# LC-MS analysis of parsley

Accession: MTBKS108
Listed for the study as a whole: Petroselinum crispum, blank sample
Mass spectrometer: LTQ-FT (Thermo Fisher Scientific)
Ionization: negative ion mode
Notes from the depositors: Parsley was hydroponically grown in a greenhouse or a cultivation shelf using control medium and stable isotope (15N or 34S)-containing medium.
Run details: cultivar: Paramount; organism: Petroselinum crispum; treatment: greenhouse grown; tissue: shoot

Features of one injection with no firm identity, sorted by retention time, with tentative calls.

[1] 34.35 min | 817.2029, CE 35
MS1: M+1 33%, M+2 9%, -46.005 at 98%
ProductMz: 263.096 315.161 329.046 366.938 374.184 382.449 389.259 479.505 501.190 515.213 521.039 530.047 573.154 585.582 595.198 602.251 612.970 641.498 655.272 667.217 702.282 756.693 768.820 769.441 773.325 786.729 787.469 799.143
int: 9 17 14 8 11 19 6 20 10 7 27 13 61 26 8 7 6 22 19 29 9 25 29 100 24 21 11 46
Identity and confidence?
Ion formula probably C34H41O23-. This scan alone may not settle the call. Much of the strong signal is not assigned to this ion.

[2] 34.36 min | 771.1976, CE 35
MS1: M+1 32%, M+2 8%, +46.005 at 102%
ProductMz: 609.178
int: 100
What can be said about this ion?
The ion is C33H39O21-. This scan alone may not settle the call.

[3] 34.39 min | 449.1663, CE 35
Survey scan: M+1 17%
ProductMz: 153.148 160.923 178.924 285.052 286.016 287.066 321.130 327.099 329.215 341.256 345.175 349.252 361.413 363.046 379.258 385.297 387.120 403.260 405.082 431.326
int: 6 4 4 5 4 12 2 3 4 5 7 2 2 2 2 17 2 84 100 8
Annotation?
Ion formula probably C19H29O12-. This scan alone may not settle the call. Much of the strong signal is not assigned to this ion.

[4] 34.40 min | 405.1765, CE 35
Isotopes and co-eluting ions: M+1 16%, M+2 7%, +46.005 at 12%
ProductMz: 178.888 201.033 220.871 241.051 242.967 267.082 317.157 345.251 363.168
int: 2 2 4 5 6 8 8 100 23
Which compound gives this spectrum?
Ion formula probably C18H29O10-. This scan alone may not settle the call. Much of the strong signal is not assigned to this ion.

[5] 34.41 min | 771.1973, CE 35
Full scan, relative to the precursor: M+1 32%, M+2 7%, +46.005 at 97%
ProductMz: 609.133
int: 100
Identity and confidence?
The ion is C33H39O21-. This scan alone may not settle the call.
Peak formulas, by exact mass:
- 609.133: C23H29O19- loss of C10H10O2

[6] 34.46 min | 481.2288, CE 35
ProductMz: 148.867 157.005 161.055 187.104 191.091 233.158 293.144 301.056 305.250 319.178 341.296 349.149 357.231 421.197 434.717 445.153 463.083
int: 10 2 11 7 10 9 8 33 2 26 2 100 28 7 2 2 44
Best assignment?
Ion formula probably C21H37O12-. Another ion of the same compound would help confirm this. The spectrum may be mixed.

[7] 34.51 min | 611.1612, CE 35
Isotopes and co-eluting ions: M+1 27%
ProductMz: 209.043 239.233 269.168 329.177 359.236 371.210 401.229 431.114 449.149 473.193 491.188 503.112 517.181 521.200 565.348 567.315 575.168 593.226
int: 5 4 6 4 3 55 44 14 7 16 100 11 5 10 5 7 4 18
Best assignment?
Ion formula probably C27H31O16-. This scan alone may not settle the call. Much of the strong signal is not assigned to this ion.

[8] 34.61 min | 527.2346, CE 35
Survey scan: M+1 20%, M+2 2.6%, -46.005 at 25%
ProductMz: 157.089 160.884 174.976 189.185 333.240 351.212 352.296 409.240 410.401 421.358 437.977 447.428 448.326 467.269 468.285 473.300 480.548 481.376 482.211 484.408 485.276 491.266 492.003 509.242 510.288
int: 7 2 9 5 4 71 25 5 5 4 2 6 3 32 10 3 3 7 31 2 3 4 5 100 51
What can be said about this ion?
Ion formula probably C22H39O14-. This scan alone may not settle the call. Much of the strong signal is not assigned to this ion.

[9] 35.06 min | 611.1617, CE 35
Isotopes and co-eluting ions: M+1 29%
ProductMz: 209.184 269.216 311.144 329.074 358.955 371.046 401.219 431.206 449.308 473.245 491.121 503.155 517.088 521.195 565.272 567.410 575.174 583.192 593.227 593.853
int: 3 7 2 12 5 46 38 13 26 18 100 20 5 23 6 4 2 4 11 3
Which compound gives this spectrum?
Ion C27H31O16-, likely [M-H]- of C27H32O16; structure open.
Peak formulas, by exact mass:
- 329.074: C10H17O12-
- 371.046: C11H15O14-
- 491.121: C23H23O12- loss of C4H8O4
- 503.155: C25H27O11- loss of C2H4O5
Chance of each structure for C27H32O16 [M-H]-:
- 0.31 Hydroxysafflor Yellow A, O=C1C(=C(O)C=Cc2ccc(O)cc2)C(O)=C(C2OC(CO)C(O)C(O)C2O)C(=O)C1(O)C1OC(CO)C(O)C(O)C1O
- 0.69 other

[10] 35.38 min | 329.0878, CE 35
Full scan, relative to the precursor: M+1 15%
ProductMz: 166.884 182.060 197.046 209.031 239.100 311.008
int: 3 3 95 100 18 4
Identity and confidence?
Ion formula probably C14H17O9-.
Peak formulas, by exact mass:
- 197.046: C9H9O5- loss of C5H8O4
- 209.031: C6H9O8- loss of C8H8O

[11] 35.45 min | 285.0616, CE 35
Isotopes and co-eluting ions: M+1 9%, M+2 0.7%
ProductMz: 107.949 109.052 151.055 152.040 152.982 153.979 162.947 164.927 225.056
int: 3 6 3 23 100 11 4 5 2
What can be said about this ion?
Reads as inorganic or metal-containing ion.

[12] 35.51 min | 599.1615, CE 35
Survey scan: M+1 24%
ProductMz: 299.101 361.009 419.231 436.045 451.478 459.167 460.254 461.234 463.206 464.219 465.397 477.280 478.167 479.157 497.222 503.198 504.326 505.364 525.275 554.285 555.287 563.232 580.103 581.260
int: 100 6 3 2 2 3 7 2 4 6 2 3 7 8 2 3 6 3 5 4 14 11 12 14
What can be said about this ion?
Ion formula probably C26H31O16-. This scan alone may not settle the call.

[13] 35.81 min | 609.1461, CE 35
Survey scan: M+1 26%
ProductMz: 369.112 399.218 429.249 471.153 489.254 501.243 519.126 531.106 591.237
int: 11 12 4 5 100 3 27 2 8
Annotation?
The ion is C27H29O16-. This scan alone may not settle the call. Much of the strong signal is not assigned to this ion.

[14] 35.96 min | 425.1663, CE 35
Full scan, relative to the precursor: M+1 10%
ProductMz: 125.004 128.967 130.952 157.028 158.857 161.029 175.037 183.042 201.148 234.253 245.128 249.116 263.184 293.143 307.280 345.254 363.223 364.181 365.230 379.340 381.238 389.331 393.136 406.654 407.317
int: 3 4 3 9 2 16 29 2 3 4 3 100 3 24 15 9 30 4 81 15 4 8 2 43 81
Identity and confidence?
Ion formula probably C17H29O12-. This scan alone may not settle the call. Much of the strong signal is not assigned to this ion.

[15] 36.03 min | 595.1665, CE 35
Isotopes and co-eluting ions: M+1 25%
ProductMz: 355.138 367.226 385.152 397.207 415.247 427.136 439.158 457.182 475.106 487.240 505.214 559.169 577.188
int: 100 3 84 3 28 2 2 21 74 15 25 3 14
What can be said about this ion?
Ion formula probably C27H31O15-.
Peak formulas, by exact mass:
- 355.138: C17H23O8-
- 385.152: C18H25O9-
Chance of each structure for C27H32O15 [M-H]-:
- 0.17 O=C1CC(c2ccc(O)cc2)Oc2cc(OC3OC(CO)C(O)C(O)C3OC3OC(CO)C(O)C(O)C3O)cc(O)c21
- 0.03 O=C1CC(c2ccc(O)cc2)Oc2cc(O)cc(OC3OC(CO)C(O)C(O)C3OC3OC(CO)C(O)C(O)C3O)c21
- 0.80 other

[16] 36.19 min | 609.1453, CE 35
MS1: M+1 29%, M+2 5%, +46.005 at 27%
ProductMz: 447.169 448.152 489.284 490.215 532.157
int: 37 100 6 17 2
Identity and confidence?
The ion is C27H29O16-. This scan alone may not settle the call.

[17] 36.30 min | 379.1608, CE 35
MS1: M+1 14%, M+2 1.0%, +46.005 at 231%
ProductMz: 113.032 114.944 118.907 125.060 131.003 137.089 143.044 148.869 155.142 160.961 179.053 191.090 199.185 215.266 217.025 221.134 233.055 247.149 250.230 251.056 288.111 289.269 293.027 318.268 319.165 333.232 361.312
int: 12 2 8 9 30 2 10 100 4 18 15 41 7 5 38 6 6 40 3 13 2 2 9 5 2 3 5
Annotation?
Ion formula probably C16H27O10-. Another ion of the same compound would help confirm this. Much of the strong signal is not assigned to this ion.

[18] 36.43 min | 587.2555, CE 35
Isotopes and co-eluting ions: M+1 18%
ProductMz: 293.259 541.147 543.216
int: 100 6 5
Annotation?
Formula candidates: C37H35N2O5-, score 0.32.

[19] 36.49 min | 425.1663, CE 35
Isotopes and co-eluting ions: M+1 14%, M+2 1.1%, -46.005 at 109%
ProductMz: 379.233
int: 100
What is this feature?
The ion is C17H29O12-. This scan alone may not settle the call. Much of the strong signal is not assigned to this ion.
